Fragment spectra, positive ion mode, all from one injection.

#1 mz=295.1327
55.018 <0.022> 56.965 <0.034> 105.034 <0.041>[C7H5O+] 179.002 <0.083> 191.086 <0.035> 195.081 <0.020> 197.012 <0.534> 198.016 <0.027> 199.076 <0.123>[C13H11O2+ (loss of C6H8O)] 209.097 <0.075>[C15H13O+ (loss of C4H6O2)] 211.076 <0.161>[C14H11O2+ (loss of C5H8O)] 215.023 <0.182> 219.081 <0.158>[C16H11O+ (loss of C3H8O2)] 221.097 <0.029> 225.092 <0.084>[C15H13O2+ (loss of C4H6O)] 237.091 <1.000>[C16H13O2+ (loss of C3H6O)] 238.095 <0.065> 249.091 <0.059>[C17H13O2+ (loss of C2H6O)] 253.086 <0.022> 253.123 <0.025> 267.055 <0.236> 267.101 <0.114> 277.122 <0.044>[C19H17O2+ (loss of H2O)] 285.065 <0.065> 295.133 <0.089>[C19H19O3+ (precursor)]
Interpretation: Ion C19H19O3+, likely [M+H]+ of C19H18O3; structure open. Retention time: 205 s.
Structure candidates for C19H18O3 [M+H]+, most likely first: O=C1C=CCCc2ccc(O)c(c2)-c2cc(ccc2O)CC1: 0.14; O=C1C=CCCCc2ccc(O)c(c2)-c2cc(ccc2O)C1: 0.08; O=C1C=CCc2ccc(O)c(c2)-c2cc(ccc2O)CCC1: 0.03; not listed: 0.75

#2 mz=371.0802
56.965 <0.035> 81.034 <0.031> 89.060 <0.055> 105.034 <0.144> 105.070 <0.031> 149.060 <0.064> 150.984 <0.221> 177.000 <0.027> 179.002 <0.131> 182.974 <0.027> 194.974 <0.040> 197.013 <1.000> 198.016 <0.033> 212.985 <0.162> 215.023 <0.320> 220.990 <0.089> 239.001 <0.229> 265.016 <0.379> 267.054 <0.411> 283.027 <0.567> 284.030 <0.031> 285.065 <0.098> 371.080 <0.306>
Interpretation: Tentative formulas, best first: C16H19O8S+ 0.54. The first would be C16H18O8S as [M+H]+. Assuming C16H19O8S+: fragments: 283.027 C12H11O6S+, 267.054 C9H15O7S+, 265.016 C12H9O5S+, 239.001 C10H7O5S+, 215.023 C5H11O7S+, 212.985 C8H5O5S+, 197.013 C5H9O6S+, 179.002 C5H7O5S+, 149.060 C9H9O2+, 105.034 C7H5O+, 89.060 C4H9O2+. Retention time: 206 s.

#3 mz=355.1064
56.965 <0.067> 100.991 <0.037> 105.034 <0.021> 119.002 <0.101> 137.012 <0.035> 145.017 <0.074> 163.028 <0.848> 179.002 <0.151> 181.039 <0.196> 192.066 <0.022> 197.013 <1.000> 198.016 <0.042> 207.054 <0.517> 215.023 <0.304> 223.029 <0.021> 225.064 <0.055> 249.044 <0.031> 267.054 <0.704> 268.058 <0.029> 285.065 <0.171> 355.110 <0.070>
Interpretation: Likely metal adduct ion. Retention time: 206 s.

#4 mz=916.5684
71.050 <0.028> 79.055 <0.026> 81.034 <0.098>[C5H5O+] 87.044 <0.239>[C4H7O2+] 89.060 <1.000>[C4H9O2+ (piece *CCOCCO)] 95.050 <0.028> 105.070 <0.022> 107.070 <0.020> 117.091 <0.022> 119.085 <0.024> 133.086 <0.515>[C6H13O3+ (piece *CCOCCOCCO)] 175.097 <0.026> 177.113 <0.131>[C8H17O4+ (piece *CCOCCOCCOCCO)] 394.241 <0.020> 447.354 <0.023> 875.450 <0.022>
Interpretation: Likely OCCOCCOCCOCCOCCOCCOCCOCCOCCOCCOCCOCCOCCOCCOCCOCCOCCOCCOCCOCCO (C40H82O21, [M+NH4]+). Class: Organooxygen compounds. Retention time: 207 s.
Structure candidates for C40H82O21 [M+NH4]+, most likely first: OCCOCCOCCOCCOCCOCCOCCOCCOCCOCCOCCOCCOCCOCCOCCOCCOCCOCCOCCOCCO: 0.76; not listed: 0.24

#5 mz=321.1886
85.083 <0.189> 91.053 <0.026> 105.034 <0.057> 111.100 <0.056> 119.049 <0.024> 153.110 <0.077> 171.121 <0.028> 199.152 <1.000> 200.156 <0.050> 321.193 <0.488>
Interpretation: Tentative formulas, best first: C19H29O2S+ 0.58. The first would be C19H28O2S as [M+H]+. Assuming C19H29O2S+: main product ions: 199.152 C12H23S+, 105.034 C7H5O+. Retention time: 207 s.

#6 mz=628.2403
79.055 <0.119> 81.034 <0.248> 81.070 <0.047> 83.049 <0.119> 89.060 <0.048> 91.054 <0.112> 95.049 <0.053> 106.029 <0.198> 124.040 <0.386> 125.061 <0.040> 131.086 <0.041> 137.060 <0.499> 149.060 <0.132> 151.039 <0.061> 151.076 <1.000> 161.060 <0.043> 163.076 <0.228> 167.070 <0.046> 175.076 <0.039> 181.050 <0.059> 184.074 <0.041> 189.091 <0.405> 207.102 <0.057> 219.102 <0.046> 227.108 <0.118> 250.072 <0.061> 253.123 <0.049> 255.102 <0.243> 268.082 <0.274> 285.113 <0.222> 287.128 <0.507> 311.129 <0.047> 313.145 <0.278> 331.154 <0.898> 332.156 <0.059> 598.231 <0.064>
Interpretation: Low-mass fragments fit 124.040 C6H6NO2+, 91.054 C7H7+, 83.049 C5H7O+, 81.034 C5H5O+, 79.055 C6H7+. Tentative formulas, best first: C32H38NO12+ 0.23. Retention time: 207 s.

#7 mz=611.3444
55.055 <0.055>[C4H7+] 79.055 <0.025> 81.034 <0.042>[C5H5O+] 83.049 <0.058>[C5H7O+] 83.086 <0.060>[C6H11+] 87.045 <0.021> 89.060 <0.079> 95.049 <0.020> 98.060 <0.021> 107.049 <0.020> 124.076 <0.226>[C7H10NO+] 126.091 <0.081>[C7H12NO+] 133.086 <0.045> 142.086 <0.140>[C7H12NO2+] 151.040 <0.021> 152.071 <0.048>[C8H10NO2+] 166.087 <0.253>[C9H12NO2+] 178.086 <0.048>[C10H12NO2+] 180.102 <0.160>[C10H14NO2+] 181.050 <0.021> 285.160 <0.050>[C17H21N2O2+] 327.170 <0.026> 344.173 <0.040> 345.182 <1.000>[C19H25N2O4+] 346.186 <0.115> 470.266 <0.493>[C26H36N3O5+] 471.268 <0.072> 486.260 <0.191>[C26H36N3O6+] 611.346 <0.399>[C33H47N4O7+ (precursor)]
Interpretation: Ion C33H47N4O7+, likely [M+H]+ of C33H46N4O7; structure open. Class: Tetrapyrroles and derivatives. Retention time: 208 s.
Structure candidates for C33H46N4O7 [M+H]+, most likely first: CCC1C(C=C2NC(Cc3[nH]c(CC4NC(=O)C(C(C)O)=C4C)c(C)c3CCC(=O)O)=C(CCC(=O)O)C2C)NC(=O)C1C: 0.09; CCC1C(CC2=NC(Cc3[nH]c(CC4NC(=O)C(CCO)=C4C)c(C)c3CCC(=O)O)C(CCC(=O)O)=C2C)NC(=O)C1C (in silico): 0.07; CCC1=C(C)C(Cc2[nH]c(Cc3[nH]c(CC4NC(=O)C(C)C4CCO)c(C)c3CCC(=O)O)c(CCC(=O)O)c2C)NC1=O (in silico): 0.04; not listed: 0.80

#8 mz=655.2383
55.055 <0.030> 67.055 <0.038> 79.055 <0.090>[C6H7+] 81.034 <0.133>[C5H5O+] 81.070 <0.068>[C6H9+] 83.049 <0.106>[C5H7O+] 87.044 <0.022> 89.060 <0.153>[C4H9O2+] 91.055 <0.065>[C7H7+] 93.070 <0.067>[C7H9+] 95.049 <0.067>[C6H7O+] 95.086 <0.025> 97.065 <0.033> 105.070 <0.076>[C8H9+] 117.070 <0.027> 119.086 <0.025> 125.060 <0.029> 131.086 <0.037> 133.086 <0.068>[C6H13O3+] 151.039 <0.021> 175.037 <0.021> 205.048 <1.000>[C9H10NaO4+] 206.051 <0.029> 218.055 <0.125>[C10H11NaO4+•] 232.071 <0.256>[C11H13NaO4+•] 245.079 <0.077>[C12H14NaO4+] 249.074 <0.086>[C11H14NaO5+] 415.139 <0.212> 429.154 <0.199> 655.238 <0.193>[C32H40NaO13+ (precursor)]
Interpretation: Ion C32H40NaO13+, likely [M+Na]+ of C32H40O13; structure open. Retention time: 211 s.

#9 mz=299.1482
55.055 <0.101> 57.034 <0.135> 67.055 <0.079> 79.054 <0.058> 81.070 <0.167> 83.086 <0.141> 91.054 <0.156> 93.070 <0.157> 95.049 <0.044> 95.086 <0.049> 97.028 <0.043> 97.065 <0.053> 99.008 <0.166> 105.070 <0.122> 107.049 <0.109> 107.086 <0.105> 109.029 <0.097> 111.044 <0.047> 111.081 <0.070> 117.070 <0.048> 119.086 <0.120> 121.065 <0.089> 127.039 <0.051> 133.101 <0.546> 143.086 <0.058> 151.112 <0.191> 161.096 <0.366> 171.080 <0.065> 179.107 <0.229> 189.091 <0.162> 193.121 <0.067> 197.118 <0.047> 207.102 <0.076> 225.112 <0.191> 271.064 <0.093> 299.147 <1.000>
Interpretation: Precursor loses C6H12O6 to 119.086. Tentative formulas, best first: C15H23O6+ 0.78. The first would be C15H22O6 as [M+H]+. Assuming C15H23O6+: main product ions: 225.112 C12H17O4+, 207.102 C12H15O3+, 197.118 C11H17O3+, 189.091 C12H13O2+, 179.107 C11H15O2+, 171.080 C12H11O+, 161.096 C11H13O+, 151.112 C10H15O+, 143.086 C11H11+, 133.101 C10H13+, 127.039 C6H7O3+, 121.065 C8H9O+, 119.086 C9H11+, 117.070 C9H9+, 111.081 C7H11O+, 111.044 C6H7O2+, 109.029 C6H5O2+, 107.086 C8H11+, 107.049 C7H7O+, 105.070 C8H9+, 99.008 C4H3O3+, 97.065 C6H9O+, 97.028 C5H5O2+, 95.086 C7H11+, 95.049 C6H7O+, 93.070 C7H9+, 91.054 C7H7+, 83.086 C6H11+, 81.070 C6H9+, 79.054 C6H7+, 67.055 C5H7+, 57.034 C3H5O+, 55.055 C4H7+. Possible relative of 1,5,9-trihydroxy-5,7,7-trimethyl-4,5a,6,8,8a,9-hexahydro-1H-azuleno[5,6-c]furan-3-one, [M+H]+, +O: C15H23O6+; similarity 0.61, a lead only. Retention time: 211 s.

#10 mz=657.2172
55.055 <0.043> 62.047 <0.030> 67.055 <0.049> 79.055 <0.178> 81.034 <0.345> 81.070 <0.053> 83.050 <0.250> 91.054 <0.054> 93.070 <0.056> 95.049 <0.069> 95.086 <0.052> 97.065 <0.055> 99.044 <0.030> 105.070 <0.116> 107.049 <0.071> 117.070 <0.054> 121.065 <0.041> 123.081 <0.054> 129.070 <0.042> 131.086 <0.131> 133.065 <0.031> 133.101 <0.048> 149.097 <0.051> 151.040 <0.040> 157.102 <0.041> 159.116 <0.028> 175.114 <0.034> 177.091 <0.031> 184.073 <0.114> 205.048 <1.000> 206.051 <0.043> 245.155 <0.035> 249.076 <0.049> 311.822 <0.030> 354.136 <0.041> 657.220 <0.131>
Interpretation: Low-mass fragments fit 149.097 C10H13O+, 131.086 C10H11+, 123.081 C8H11O+, 117.070 C9H9+, 107.049 C7H7O+, 105.070 C8H9+, 97.065 C6H9O+, 95.086 C7H11+, 95.049 C6H7O+, 93.070 C7H9+, 91.054 C7H7+, 83.050 C5H7O+, 81.070 C6H9+, 81.034 C5H5O+, 79.055 C6H7+. Tentative formulas, best first: C26H42O17P+ 0.15. Retention time: 213 s.

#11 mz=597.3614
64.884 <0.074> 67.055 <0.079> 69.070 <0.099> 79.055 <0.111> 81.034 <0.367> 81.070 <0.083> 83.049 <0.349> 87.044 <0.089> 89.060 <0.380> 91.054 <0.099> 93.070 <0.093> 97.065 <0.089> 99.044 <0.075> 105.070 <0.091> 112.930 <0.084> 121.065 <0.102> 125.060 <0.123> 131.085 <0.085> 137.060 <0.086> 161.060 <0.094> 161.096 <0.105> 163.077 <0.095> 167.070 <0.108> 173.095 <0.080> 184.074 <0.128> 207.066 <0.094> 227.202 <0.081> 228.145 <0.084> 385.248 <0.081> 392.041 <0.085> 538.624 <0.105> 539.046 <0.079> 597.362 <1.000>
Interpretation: Low-mass fragments fit 131.085 C10H11+, 125.060 C7H9O2+, 121.065 C8H9O+, 105.070 C8H9+, 99.044 C5H7O2+, 97.065 C6H9O+, 93.070 C7H9+, 91.054 C7H7+, 89.060 C4H9O2+, 87.044 C4H7O2+, 83.049 C5H7O+, 81.070 C6H9+, 81.034 C5H5O+, 79.055 C6H7+, 69.070 C5H9+, 67.055 C5H7+. Often a marker: 91.054 (benzyl or tropylium), 89.060 (polyethylene glycol unit); isomers are possible. Retention time: 214 s.

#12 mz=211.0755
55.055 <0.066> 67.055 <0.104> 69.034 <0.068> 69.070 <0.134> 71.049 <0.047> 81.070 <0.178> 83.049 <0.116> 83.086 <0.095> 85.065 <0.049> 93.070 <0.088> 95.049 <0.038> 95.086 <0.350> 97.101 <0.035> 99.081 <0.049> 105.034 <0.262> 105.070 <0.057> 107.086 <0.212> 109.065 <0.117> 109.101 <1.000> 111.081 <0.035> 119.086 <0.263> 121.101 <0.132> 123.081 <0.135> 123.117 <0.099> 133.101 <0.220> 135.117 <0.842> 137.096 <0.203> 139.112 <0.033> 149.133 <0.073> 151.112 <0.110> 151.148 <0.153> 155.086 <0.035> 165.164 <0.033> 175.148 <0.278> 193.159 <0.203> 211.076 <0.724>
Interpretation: Ion formula C14H11O2+; adduct and structure open. Much of the strong signal is not assigned to this ion. Retention time: 216 s.

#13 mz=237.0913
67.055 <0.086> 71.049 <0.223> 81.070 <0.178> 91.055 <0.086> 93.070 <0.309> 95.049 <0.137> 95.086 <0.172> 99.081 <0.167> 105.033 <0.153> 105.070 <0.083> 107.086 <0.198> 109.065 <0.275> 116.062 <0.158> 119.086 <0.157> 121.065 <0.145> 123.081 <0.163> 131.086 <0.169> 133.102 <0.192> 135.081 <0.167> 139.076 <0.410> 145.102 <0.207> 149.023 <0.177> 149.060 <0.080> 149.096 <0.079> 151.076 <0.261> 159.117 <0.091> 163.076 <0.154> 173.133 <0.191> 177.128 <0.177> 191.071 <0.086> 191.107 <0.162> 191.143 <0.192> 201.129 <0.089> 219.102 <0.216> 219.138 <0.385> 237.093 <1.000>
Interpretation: Low-mass fragments fit 159.117 C12H15+, 131.086 C10H11+, 105.070 C8H9+, 99.081 C6H11O+, 95.086 C7H11+, 91.055 C7H7+, 81.070 C6H9+, 71.049 C4H7O+, 67.055 C5H7+. Often a marker: 91.055 (benzyl or tropylium); isomers are possible. Retention time: 217 s.

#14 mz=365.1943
55.055 <0.005>[C4H7+] 57.034 <0.008>[C3H5O+] 69.070 <0.006>[C5H9+] 71.050 <0.006>[C4H7O+] 81.070 <0.010>[C6H9+] 93.070 <0.009>[C7H9+] 95.049 <0.010>[C6H7O+] 95.086 <0.014>[C7H11+] 99.044 <0.011>[C5H7O2+] 107.085 <0.012>[C8H11+] 109.065 <0.015>[C7H9O+] 123.042 <0.029>[C5H8NaO2+] 123.080 <0.011>[C8H11O+] 125.096 <0.010>[C8H13O+] 149.058 <0.011>[C7H10NaO2+] 149.097 <0.016>[C10H13O+] 155.106 <0.009> 177.091 <0.007>[C11H13O2+] 187.075 <0.007>[C12H11O2+] 191.105 <0.007>[C10H16NaO2+] 209.116 <0.006>[C10H18NaO3+] 221.115 <0.008>[C11H18NaO3+] 222.114 <0.007> 241.081 <0.007> 249.110 <0.059>[C12H18NaO4+] 249.147 <0.012>[C13H22NaO3+] 275.176 <0.008> 303.153 <0.011> 307.151 <0.029>[C15H24NaO5+ (loss of C3H6O)] 329.172 <0.009> 333.167 <0.010>[C17H26NaO5+ (loss of CH4O)] 347.183 <0.075>[C18H28NaO5+ (loss of H2O)] 365.193 <1.000>[C18H30NaO6+ (precursor)]
Interpretation: Best ion formula, uncertain: C18H30NaO6+. Retention time: 218 s.

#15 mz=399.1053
55.055 <0.022> 81.033 <0.027>[C5H5O+] 81.070 <0.036>[C6H9+] 83.086 <0.023> 86.097 <0.032> 89.060 <0.034>[C4H9O2+] 93.070 <0.023> 99.044 <0.025>[C5H7O2+] 121.065 <0.029>[C8H9O+] 123.043 <0.038>[C7H7O2+] 123.082 <0.021> 126.092 <0.031> 137.060 <0.025> 138.033 <0.045> 146.034 <0.040> 147.039 <0.028> 159.026 <0.025>[C4H8NaO5+] 160.046 <0.037> 163.076 <0.026>[C10H11O2+] 167.071 <0.027>[C9H11O3+] 176.045 <0.117>[C8H9NaO3+•] 177.053 <0.029>[C8H10NaO3+] 181.050 <0.087>[C9H9O4+] 187.037 <0.189>[C9H8NaO3+] 189.054 <0.024> 201.053 <0.258>[C10H10NaO3+] 204.040 <0.616>[C9H9NaO4+•] 204.072 <0.030> 217.048 <0.032>[C10H10NaO4+] 218.056 <0.262>[C10H11NaO4+•] 219.064 <0.022> 249.042 <0.025> 273.160 <0.084> 371.109 <0.050>[C18H20NaO7+ (loss of CO)] 377.139 <0.029> 399.105 <1.000>[C19H20NaO8+ (precursor)]
Interpretation: Ion C19H20NaO8+, likely [M+Na]+ of C19H20O8; structure open. Retention time: 219 s.
Structure candidates for C19H20O8 [M+Na]+, most likely first: COc1cc(C(=O)C(CO)Oc2c(OC)cc(C=O)cc2OC)ccc1O (in silico): 0.09; COc1cc(C(=O)COc2c(OC)cc(C=O)cc2OC)cc(OC)c1O (in silico): 0.08; COC1=CC(=O)C(CCCCCC2=C(O)C(=O)C(OC)=CC2=O)=C(O)C1=O: 0.03; not listed: 0.80

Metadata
Species: Homo sapiens
Acquired on: Q Exactive
Preparation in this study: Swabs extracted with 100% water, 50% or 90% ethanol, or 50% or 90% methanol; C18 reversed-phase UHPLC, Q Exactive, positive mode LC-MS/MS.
Method: C18 RP-UHPLC Q Exactive positive
Swab type: S2
Extract: 90% ethanol
Material: feces
Study: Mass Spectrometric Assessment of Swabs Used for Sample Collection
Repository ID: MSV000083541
